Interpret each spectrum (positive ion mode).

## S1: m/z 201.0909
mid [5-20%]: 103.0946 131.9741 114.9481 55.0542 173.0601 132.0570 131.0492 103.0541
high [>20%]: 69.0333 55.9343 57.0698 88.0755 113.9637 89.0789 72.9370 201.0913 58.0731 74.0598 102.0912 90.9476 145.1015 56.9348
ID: Ion formula C13H13O2+; adduct and structure open. This scan alone may not settle the call. Some main peaks are unassigned, so the spectrum may be mixed. Observed at 11.3 min.

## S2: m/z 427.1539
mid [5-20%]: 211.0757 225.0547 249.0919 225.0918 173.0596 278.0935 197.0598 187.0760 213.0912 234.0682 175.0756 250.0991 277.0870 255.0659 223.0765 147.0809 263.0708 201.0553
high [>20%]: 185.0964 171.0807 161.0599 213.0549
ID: Best ion formula, uncertain: C27H23O5+. This ion alone may not settle the call. (p = 0.75). Observed at 11.3 min.
Peaks: m/z 278.0935 C18H14O3+• | m/z 263.0708 C17H11O3+ loss of C10H12O2 | m/z 255.0659 C15H11O4+ loss of C12H12O | m/z 250.0991 C17H14O2+• | m/z 234.0682 C16H10O2+• | m/z 225.0547 C14H9O3+ | m/z 213.0912 C14H13O2+ | m/z 213.0549 C13H9O3+ | m/z 211.0757 C14H11O2+ | m/z 201.0553 C12H9O3+ | m/z 197.0598 C13H9O2+ | m/z 187.0760 C12H11O2+ | m/z 185.0964 C13H13O+ | m/z 175.0756 C11H11O2+ | m/z 173.0596 C11H9O2+ | m/z 171.0807 C12H11O+ | m/z 161.0599 C10H9O2+ | m/z 147.0809 C10H11O+

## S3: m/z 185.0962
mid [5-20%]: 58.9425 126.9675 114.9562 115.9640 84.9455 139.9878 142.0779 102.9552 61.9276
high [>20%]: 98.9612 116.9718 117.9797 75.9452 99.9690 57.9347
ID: Best ion formula, uncertain: C13H13O+. The call may need more than this one scan. Some main peaks are unassigned, so the spectrum may be mixed. Observed at 11.3 min.

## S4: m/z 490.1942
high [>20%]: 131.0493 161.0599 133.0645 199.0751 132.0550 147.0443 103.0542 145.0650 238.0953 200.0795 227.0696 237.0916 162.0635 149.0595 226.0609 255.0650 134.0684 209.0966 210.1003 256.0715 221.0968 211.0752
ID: By mass alone: 103.0542 C8H7+. Observed at 11.3 min.

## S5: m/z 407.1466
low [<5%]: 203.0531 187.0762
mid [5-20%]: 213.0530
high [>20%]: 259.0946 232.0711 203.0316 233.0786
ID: Best ion formula, uncertain: C22H24NaO6+. (p = 0.53). Observed at 11.3 min.
Peaks: m/z 259.0946 C13H16NaO4+ loss of C9H8O2 | m/z 233.0786 C11H14NaO4+ loss of C11H10O2 | m/z 232.0711 C11H13NaO4+• | m/z 203.0531 C6H12NaO6+ | m/z 203.0316 C9H8NaO4+

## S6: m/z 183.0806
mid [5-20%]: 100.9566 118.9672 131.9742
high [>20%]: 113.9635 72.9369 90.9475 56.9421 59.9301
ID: Likely inorganic or metal-containing ion. (p = 0.80). Observed at 11.4 min.

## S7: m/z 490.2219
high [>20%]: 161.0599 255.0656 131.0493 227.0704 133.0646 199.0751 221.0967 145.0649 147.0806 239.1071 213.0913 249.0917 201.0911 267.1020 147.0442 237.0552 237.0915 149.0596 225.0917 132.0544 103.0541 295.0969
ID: Best ion formula, uncertain: C29H32NO6+. (p = 0.76). Observed at 11.4 min.
Peaks: m/z 295.0969 C18H15O4+ loss of C11H17NO2 | m/z 267.1020 C17H15O3+ | m/z 255.0656 C15H11O4+ | m/z 249.0917 C17H13O2+ | m/z 239.1071 C16H15O2+ | m/z 237.0915 C16H13O2+ | m/z 237.0552 C15H9O3+ | m/z 227.0704 C14H11O3+ | m/z 225.0917 C15H13O2+ | m/z 221.0967 C16H13O+ | m/z 213.0913 C14H13O2+ | m/z 201.0911 C13H13O2+ | m/z 199.0751 C13H11O2+ | m/z 161.0599 C10H9O2+ | m/z 149.0596 C9H9O2+ | m/z 147.0806 C10H11O+ | m/z 147.0442 C9H7O2+ | m/z 145.0649 C10H9O+ | m/z 133.0646 C9H9O+ | m/z 131.0493 C9H7O+ | m/z 103.0541 C8H7+

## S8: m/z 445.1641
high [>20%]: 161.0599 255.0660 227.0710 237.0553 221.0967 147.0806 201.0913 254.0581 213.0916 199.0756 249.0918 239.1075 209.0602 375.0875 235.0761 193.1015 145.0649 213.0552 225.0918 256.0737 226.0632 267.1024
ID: Likely formula C27H24O6 ([M+H]+, ion C27H25O6+). (p = 0.77). Observed at 11.4 min.
Peaks: m/z 256.0737 C15H12O4+• | m/z 227.0710 C14H11O3+ | m/z 226.0632 C14H10O3+• | m/z 221.0967 C16H13O+ | m/z 213.0916 C14H13O2+ | m/z 213.0552 C13H9O3+ | m/z 209.0602 C14H9O2+ | m/z 201.0913 C13H13O2+ | m/z 199.0756 C13H11O2+ | m/z 193.1015 C15H13+ | m/z 161.0599 C10H9O2+ | m/z 147.0806 C10H11O+ | m/z 145.0649 C10H9O+

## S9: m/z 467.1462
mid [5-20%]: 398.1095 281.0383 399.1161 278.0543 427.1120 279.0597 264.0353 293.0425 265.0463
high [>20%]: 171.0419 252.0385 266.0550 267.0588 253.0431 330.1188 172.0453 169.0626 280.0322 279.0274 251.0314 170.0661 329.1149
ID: Best ion formula, uncertain: C27H24NaO6+. This ion alone may not settle the call. Observed at 11.4 min.

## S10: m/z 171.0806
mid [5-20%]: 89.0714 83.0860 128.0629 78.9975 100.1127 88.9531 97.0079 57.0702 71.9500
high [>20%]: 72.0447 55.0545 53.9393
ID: Ion formula C12H11O+; adduct and structure open. This scan alone may not settle the call. Some main peaks are unassigned, so the spectrum may be mixed. Observed at 11.4 min.

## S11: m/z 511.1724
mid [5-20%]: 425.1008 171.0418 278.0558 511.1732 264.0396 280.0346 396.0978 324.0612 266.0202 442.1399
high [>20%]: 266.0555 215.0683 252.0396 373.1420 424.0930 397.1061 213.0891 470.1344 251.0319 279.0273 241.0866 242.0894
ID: Unassigned. Observed at 11.5 min.

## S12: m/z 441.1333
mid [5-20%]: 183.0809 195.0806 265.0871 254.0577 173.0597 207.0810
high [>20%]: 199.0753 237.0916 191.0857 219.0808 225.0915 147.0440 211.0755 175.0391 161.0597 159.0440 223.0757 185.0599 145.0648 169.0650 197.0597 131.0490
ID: Probably not a sample metabolite as such: calcium adduct ion, CaC15H31NO9S+. (p = 0.65). Observed at 11.5 min.

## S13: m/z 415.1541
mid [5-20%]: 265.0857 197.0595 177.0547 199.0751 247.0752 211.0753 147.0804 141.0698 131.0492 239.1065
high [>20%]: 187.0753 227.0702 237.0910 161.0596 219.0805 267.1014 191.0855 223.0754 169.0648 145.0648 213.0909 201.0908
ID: Best ion formula, uncertain: C26H23O5+. (p = 0.56). Observed at 11.5 min.
Peaks: m/z 267.1014 C17H15O3+ loss of C9H8O2 | m/z 265.0857 C17H13O3+ loss of C9H10O2 | m/z 247.0752 C17H11O2+ loss of C9H12O3 | m/z 239.1065 C16H15O2+ loss of C10H8O3 | m/z 237.0910 C16H13O2+ loss of C10H10O3 | m/z 227.0702 C14H11O3+ loss of C12H12O2 | m/z 223.0754 C15H11O2+ loss of C11H12O3 | m/z 219.0805 C16H11O+ loss of C10H12O4 | m/z 213.0909 C14H13O2+ | m/z 211.0753 C14H11O2+ | m/z 201.0908 C13H13O2+ | m/z 199.0751 C13H11O2+ | m/z 197.0595 C13H9O2+ | m/z 191.0855 C15H11+ | m/z 187.0753 C12H11O2+ | m/z 177.0547 C10H9O3+ | m/z 169.0648 C12H9O+ | m/z 161.0596 C10H9O2+ | m/z 147.0804 C10H11O+ | m/z 145.0648 C10H9O+ | m/z 141.0698 C11H9+ | m/z 131.0492 C9H7O+

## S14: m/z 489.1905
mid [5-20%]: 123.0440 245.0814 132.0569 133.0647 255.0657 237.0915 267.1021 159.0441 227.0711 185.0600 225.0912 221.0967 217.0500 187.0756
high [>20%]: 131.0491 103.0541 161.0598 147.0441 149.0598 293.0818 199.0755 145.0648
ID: Probably not a sample metabolite as such: calcium adduct ion, CaC17H39NO10S+. (p = 0.60). Observed at 11.5 min.

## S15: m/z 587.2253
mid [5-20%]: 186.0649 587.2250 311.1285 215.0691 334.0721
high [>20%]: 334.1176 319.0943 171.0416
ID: Unassigned. Observed at 11.5 min.

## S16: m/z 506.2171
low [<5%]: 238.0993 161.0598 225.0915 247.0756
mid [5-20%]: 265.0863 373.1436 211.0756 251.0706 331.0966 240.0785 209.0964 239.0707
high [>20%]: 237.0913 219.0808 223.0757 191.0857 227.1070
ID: Tentative formulas, best first: C29H32NO7+ (100% of fragment height); C21H36N3O9S+ (100% of fragment height). If right, neutral C29H31NO7, [M+H]+. Assuming C29H32NO7+: fragments: 373.1436 C24H21O4+, 331.0966 C21H15O4+, 265.0863 C17H13O3+, 251.0706 C16H11O3+, 247.0756 C17H11O2+, 239.0707 C15H11O3+, 237.0913 C16H13O2+, 227.1070 C15H15O2+, 225.0915 C15H13O2+, 223.0757 C15H11O2+, 219.0808 C16H11O+, 211.0756 C14H11O2+, 209.0964 C15H13O+, 191.0857 C15H11+, 161.0598 C10H9O2+. Observed at 11.5 min.

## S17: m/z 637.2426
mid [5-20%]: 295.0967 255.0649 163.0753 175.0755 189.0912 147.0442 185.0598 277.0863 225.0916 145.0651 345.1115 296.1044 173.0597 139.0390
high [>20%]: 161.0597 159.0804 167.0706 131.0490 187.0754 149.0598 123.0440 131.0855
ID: By mass alone: 167.0706 C9H11O3+, 139.0390 C7H7O3+, 131.0855 C10H11+, 123.0440 C7H7O2+. Tentative formulas, best first: C38H37O9+ (100% of fragment height); C24H42N2NaO16+ (100% of fragment height). Observed at 11.5 min.

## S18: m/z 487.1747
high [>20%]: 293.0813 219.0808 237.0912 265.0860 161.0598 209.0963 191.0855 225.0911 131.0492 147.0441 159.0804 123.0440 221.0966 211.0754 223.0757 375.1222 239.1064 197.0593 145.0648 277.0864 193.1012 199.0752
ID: Tentative formulas, best first: C29H27O7+ (100% of fragment height); C21H31N2O9S+ (100% of fragment height). Assuming C29H27O7+: main product ions: 375.1222 C23H19O5+, 293.0813 C18H13O4+, 277.0864 C18H13O3+, 265.0860 C17H13O3+, 239.1064 C16H15O2+, 237.0912 C16H13O2+, 225.0911 C15H13O2+, 223.0757 C15H11O2+, 221.0966 C16H13O+, 219.0808 C16H11O+, 211.0754 C14H11O2+, 209.0963 C15H13O+, 199.0752 C13H11O2+, 197.0593 C13H9O2+, 193.1012 C15H13+, 191.0855 C15H11+, 161.0598 C10H9O2+, 159.0804 C11H11O+, 147.0441 C9H7O2+, 145.0648 C10H9O+, 131.0492 C9H7O+, 123.0440 C7H7O2+. Observed at 11.5 min.

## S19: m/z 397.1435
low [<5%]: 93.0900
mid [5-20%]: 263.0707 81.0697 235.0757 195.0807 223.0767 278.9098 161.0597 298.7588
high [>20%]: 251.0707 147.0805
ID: Best ion formula, uncertain: C26H21O4+. (p = 0.51). Observed at 11.5 min.
Peaks: m/z 263.0707 C17H11O3+ loss of C9H10O | m/z 251.0707 C16H11O3+ loss of C10H10O | m/z 235.0757 C16H11O2+ loss of C10H10O2 | m/z 195.0807 C14H11O+ | m/z 161.0597 C10H9O2+ | m/z 147.0805 C10H11O+ | m/z 81.0697 C6H9+

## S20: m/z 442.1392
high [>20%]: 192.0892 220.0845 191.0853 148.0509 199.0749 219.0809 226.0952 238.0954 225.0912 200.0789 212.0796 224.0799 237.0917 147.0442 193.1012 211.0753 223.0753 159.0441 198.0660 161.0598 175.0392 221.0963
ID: Unknown. Observed at 11.6 min.

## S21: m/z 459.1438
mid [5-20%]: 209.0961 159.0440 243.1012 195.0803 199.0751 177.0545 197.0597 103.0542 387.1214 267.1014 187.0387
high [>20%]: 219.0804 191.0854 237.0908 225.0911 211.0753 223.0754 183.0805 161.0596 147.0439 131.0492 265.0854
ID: Likely formula C27H22O7 ([M+H]+, ion C27H23O7+). (p = 0.75). Observed at 11.6 min.
Peaks: m/z 387.1214 C24H19O5+ loss of C3H4O2 | m/z 267.1014 C17H15O3+ loss of C10H8O4 | m/z 265.0854 C17H13O3+ loss of C10H10O4 | m/z 243.1012 C15H15O3+ | m/z 237.0908 C16H13O2+ | m/z 225.0911 C15H13O2+ | m/z 223.0754 C15H11O2+ | m/z 219.0804 C16H11O+ | m/z 211.0753 C14H11O2+ | m/z 209.0961 C15H13O+ | m/z 199.0751 C13H11O2+ | m/z 197.0597 C13H9O2+ | m/z 195.0803 C14H11O+ | m/z 191.0854 C15H11+ | m/z 187.0387 C11H7O3+ | m/z 183.0805 C13H11O+ | m/z 177.0545 C10H9O3+ | m/z 161.0596 C10H9O2+ | m/z 159.0440 C10H7O2+ | m/z 147.0439 C9H7O2+ | m/z 131.0492 C9H7O+ | m/z 103.0542 C8H7+

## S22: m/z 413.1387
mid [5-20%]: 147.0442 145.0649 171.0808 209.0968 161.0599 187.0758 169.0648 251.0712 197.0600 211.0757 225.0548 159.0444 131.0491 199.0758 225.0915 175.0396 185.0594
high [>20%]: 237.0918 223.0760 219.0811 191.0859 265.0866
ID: Best ion formula, uncertain: C26H21O5+. (p = 0.63). Observed at 11.6 min.
Peaks: m/z 225.0915 C15H13O2+ loss of C11H8O3 | m/z 225.0548 C14H9O3+ loss of C12H12O2 | m/z 223.0760 C15H11O2+ loss of C11H10O3 | m/z 219.0811 C16H11O+ loss of C10H10O4 | m/z 211.0757 C14H11O2+ | m/z 209.0968 C15H13O+ | m/z 199.0758 C13H11O2+ | m/z 197.0600 C13H9O2+ | m/z 191.0859 C15H11+ | m/z 187.0758 C12H11O2+ | m/z 185.0594 C12H9O2+ | m/z 175.0396 C10H7O3+ | m/z 171.0808 C12H11O+ | m/z 169.0648 C12H9O+ | m/z 161.0599 C10H9O2+ | m/z 159.0444 C10H7O2+ | m/z 147.0442 C9H7O2+ | m/z 145.0649 C10H9O+ | m/z 131.0491 C9H7O+

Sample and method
Organism or sample type: Piper
Mass spectrometer: Orbitrap ID-X
Preparation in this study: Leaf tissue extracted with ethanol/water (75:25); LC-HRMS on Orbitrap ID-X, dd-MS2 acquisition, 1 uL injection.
Extract: ethanol/water 75:25
Material: leaf
Method: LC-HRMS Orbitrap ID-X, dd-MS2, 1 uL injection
Dataset: Piper Plants LC-HRMS Screening
Keywords: Piper, Plants, DDA Acquisition, Alkaloids
